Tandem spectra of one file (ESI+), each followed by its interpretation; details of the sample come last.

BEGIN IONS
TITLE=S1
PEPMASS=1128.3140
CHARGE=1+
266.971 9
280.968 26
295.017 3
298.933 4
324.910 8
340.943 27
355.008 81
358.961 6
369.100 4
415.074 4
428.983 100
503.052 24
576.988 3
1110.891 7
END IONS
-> Reads as siloxane background ion. A better scan would help confirm this. RT = 1527 s

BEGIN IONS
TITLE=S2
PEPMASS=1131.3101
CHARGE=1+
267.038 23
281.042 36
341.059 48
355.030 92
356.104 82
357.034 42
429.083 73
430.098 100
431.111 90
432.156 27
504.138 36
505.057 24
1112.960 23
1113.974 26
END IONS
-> Reads as siloxane background ion. A better scan would help confirm this. RT = 1528 s

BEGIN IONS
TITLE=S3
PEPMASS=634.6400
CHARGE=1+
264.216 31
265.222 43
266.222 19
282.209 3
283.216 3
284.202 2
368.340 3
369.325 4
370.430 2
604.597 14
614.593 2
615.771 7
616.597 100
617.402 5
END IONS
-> Ion formula probably C42H82NO2+. The selected precursor is its M+2 isotope peak. RT = 1525 s

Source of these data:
Organism or sample type: Homo sapiens
MS platform: LTQ Velos ETD
Clinical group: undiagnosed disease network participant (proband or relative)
Material: blood plasma
Method: LC-MS/MS lipidomics, positive mode
Study: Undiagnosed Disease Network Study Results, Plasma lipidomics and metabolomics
